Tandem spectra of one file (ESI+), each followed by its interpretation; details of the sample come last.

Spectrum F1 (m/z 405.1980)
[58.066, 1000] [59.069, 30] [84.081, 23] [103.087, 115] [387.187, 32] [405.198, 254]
Likely formula C16H28N4O8 ([M+H]+, ion C16H29N4O8+). This scan alone may not settle the call. Estimated probability 0.86. Eluted at 0.3 min.
Peak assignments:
- 58.066 = C3H8N+
- 103.087 = C4H11N2O+
- 405.198 = precursor
Chance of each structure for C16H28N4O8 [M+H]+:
- NCCCCC(NC(=O)CCC(NC(=O)CCC(N)C(=O)O)C(=O)O)C(=O)O: 0.15
- NC(CCCCNC(=O)CCC(NC(=O)CCC(N)C(=O)O)C(=O)O)C(=O)O (in silico): 0.08
- NC(CCC(=O)NCCCCC(NC(=O)CCC(N)C(=O)O)C(=O)O)C(=O)O (in silico): 0.03
- not listed: 0.74

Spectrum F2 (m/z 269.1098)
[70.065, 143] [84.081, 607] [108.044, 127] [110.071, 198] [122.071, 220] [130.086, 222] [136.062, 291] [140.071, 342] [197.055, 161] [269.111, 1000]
Tentatively aspartylleucine, CC(C)CC(NC(=O)C(N)CC(=O)O)C(=O)O or a related isomer (C10H18N2O5, [M+Na]+). Class: Carboxylic acids and derivatives. This ion alone may not settle the call. Estimated probability 0.53. Eluted at 0.3 min.
Peak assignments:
- 70.065 = C4H8N+ (loss of C6H10NNaO5)
- 84.081 = C5H10N+ (loss of C5H8NNaO5)
- 108.044 = C6H6NO+ (loss of C4H12NNaO4)
- 130.086 = C6H12NO2+ (loss of C4H6NNaO3)
- 140.071 = C7H10NO2+ (loss of C3H8NNaO3)
- 269.111 = precursor

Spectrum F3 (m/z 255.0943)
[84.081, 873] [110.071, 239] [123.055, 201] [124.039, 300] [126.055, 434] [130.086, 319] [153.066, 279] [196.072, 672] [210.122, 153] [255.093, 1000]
Fragments with one fitting formula: 84.081 C5H10N+. Often a marker: 84.081 (lysine or pipecolate immonium); isomers are possible. Eluted at 0.3 min.

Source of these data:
Organism or sample type: Mus musculus
MS platform: Q Exactive
Study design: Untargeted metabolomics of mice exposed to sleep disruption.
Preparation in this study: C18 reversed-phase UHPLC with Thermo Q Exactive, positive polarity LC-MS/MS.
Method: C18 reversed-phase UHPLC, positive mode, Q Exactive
Treatment: sleep disruption (group not specified)
Strain: C57BL/6N
Data set: ONR MouseStudy
